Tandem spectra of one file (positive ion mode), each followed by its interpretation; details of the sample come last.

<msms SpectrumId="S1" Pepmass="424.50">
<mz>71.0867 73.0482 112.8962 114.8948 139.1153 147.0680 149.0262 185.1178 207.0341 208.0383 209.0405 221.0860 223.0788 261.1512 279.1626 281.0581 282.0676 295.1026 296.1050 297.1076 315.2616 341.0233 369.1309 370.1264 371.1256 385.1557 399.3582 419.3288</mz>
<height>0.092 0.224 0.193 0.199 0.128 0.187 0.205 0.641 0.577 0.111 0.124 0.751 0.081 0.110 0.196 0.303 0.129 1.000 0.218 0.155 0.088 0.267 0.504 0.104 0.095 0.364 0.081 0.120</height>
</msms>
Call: Likely siloxane background ion. This scan alone may not settle the call. Estimated probability 0.93. It comes off at 1.2 min.

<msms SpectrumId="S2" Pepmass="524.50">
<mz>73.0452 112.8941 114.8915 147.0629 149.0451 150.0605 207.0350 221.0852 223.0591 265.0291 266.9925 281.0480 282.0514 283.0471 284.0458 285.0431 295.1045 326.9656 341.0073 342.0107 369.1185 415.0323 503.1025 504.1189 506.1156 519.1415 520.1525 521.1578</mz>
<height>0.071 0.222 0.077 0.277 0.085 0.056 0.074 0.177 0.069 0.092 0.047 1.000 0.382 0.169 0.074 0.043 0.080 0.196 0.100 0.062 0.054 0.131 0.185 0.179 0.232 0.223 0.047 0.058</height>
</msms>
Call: Likely siloxane background ion. Estimated probability 0.95. It comes off at 1.2 min.

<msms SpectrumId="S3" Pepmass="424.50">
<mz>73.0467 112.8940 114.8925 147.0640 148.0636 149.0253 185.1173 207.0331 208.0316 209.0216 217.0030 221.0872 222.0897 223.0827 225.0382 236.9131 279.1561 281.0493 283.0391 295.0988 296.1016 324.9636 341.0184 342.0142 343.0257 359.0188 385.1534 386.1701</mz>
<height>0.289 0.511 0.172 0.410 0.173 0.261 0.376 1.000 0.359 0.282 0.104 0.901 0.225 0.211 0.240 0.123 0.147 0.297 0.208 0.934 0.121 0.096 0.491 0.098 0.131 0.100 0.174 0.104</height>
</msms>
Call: Likely siloxane background ion. Estimated probability 0.95. It comes off at 1.2 min.

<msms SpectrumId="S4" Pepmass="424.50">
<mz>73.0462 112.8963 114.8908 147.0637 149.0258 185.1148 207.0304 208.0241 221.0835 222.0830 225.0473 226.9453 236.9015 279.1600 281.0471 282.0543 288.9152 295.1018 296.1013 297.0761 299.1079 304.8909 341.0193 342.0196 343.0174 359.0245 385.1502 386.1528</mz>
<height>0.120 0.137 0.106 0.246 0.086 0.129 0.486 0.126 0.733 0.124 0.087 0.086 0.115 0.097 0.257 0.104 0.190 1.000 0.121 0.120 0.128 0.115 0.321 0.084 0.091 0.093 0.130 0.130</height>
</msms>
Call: Likely siloxane background ion. Estimated probability 0.95. It comes off at 1.2 min.

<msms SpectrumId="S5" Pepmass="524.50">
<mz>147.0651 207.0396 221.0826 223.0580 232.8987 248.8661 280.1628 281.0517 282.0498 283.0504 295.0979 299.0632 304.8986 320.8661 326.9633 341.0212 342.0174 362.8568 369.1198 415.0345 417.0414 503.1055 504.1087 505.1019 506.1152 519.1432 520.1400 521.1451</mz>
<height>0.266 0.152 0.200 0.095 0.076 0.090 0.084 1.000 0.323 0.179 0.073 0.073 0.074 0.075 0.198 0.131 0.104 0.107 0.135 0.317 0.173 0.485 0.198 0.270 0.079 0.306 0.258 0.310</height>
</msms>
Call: Likely siloxane background ion. Estimated probability 0.95. It comes off at 1.2 min.

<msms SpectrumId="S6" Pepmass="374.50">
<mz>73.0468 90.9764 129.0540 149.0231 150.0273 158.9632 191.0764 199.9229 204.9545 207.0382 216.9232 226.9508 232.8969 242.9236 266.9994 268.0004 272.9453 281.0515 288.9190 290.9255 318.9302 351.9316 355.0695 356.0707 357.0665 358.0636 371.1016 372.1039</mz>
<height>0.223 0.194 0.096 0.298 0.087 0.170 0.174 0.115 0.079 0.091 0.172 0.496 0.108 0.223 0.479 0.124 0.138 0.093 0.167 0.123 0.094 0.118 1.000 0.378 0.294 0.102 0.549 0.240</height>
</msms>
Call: Likely siloxane background ion. This scan alone may not settle the call. Estimated probability 0.93. It comes off at 1.2 min.

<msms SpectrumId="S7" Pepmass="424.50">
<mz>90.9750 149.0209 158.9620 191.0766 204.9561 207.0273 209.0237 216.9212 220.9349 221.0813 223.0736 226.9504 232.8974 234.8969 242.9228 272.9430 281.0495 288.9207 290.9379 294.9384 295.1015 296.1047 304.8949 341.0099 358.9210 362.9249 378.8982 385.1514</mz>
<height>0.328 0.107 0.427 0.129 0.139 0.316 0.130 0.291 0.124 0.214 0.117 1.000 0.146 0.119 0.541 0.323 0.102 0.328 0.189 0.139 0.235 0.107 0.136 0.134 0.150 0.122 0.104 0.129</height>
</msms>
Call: Likely siloxane background ion. This scan alone may not settle the call. Estimated probability 0.93. It comes off at 1.2 min.

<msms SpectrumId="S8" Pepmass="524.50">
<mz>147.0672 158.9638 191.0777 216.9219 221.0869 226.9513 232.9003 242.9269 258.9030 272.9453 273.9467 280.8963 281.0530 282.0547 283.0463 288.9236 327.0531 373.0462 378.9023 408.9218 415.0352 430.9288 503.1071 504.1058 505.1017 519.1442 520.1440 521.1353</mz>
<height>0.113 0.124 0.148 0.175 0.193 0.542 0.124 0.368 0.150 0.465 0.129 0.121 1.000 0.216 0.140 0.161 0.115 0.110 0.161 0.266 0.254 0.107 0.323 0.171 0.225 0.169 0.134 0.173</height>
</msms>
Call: Likely siloxane background ion. This scan alone may not settle the call. Estimated probability 0.93. It comes off at 1.2 min.

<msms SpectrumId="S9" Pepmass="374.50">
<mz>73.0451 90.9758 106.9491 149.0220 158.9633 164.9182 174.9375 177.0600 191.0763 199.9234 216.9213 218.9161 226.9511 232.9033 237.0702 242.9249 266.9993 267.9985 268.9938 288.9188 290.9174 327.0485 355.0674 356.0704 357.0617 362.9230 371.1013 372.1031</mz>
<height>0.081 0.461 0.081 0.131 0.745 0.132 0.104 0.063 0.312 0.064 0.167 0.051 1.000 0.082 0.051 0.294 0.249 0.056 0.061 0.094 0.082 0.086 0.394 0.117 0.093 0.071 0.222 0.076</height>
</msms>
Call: Likely siloxane background ion. This scan alone may not settle the call. Estimated probability 0.93. It comes off at 1.2 min.

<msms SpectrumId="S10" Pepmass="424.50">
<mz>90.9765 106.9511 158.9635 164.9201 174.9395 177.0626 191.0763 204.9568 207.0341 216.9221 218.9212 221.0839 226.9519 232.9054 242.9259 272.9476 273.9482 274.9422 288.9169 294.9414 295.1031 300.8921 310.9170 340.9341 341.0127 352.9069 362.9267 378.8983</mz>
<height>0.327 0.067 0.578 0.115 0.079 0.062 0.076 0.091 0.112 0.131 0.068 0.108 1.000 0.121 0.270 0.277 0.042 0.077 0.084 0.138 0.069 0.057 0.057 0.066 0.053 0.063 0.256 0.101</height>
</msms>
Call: Likely siloxane background ion. This scan alone may not settle the call. Estimated probability 0.93. It comes off at 1.2 min.

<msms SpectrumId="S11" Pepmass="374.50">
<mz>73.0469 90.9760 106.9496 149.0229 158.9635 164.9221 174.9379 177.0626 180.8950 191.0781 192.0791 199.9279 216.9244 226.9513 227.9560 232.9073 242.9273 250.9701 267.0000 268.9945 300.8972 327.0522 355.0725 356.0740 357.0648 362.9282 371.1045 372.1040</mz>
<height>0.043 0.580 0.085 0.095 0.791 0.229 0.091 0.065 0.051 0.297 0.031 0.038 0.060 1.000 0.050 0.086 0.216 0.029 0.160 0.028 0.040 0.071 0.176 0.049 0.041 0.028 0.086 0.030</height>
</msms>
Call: Likely siloxane background ion. This scan alone may not settle the call. Estimated probability 0.93. It comes off at 1.2 min.

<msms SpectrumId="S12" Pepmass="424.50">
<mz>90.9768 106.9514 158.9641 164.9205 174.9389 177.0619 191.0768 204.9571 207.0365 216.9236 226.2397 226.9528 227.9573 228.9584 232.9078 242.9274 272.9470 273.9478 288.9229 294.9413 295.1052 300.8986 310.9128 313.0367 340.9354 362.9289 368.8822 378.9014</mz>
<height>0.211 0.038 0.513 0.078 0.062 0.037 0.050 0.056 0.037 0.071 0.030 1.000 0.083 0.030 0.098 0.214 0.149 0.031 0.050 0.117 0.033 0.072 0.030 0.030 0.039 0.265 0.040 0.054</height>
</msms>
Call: Likely siloxane background ion. This scan alone may not settle the call. Estimated probability 0.93. It comes off at 1.2 min.

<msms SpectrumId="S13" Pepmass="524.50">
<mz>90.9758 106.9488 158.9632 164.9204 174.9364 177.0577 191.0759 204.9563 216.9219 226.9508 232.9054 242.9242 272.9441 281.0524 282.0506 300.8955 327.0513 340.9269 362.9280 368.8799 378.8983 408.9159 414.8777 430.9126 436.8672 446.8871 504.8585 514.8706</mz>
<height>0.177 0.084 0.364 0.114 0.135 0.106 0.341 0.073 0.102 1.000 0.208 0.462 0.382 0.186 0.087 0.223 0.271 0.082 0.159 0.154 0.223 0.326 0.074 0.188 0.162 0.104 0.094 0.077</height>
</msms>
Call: Likely siloxane background ion. This scan alone may not settle the call. Estimated probability 0.93. It comes off at 1.2 min.

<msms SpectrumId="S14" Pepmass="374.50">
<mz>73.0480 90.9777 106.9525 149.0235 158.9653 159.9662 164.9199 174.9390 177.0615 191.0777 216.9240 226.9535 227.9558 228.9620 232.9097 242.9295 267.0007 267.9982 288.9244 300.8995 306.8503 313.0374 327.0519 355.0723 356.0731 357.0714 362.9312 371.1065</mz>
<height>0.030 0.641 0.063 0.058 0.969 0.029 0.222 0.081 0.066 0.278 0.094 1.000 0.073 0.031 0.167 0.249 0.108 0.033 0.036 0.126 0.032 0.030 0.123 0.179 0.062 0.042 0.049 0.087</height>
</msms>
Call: Likely siloxane background ion. This scan alone may not settle the call. Estimated probability 0.93. It comes off at 1.2 min.

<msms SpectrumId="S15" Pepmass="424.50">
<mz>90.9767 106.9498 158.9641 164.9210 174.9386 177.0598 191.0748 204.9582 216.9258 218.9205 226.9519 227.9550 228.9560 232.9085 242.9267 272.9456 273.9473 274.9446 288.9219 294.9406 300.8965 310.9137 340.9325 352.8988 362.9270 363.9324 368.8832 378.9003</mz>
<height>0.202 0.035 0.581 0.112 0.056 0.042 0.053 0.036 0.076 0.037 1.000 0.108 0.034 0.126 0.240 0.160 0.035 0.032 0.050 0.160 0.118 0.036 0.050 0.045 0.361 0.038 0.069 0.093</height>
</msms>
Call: Likely siloxane background ion. This scan alone may not settle the call. Estimated probability 0.93. It comes off at 1.2 min.

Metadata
Source: Homo sapiens
Mass spectrometer: TripleTOF 5600+
Material: serum
Method: SWATH positive mode
Clinical group: NASH without carcinoma
Data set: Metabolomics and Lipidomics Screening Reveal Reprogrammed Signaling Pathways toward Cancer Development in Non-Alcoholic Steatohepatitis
Tags: NASH, HCC, Cancer, Metabolomics
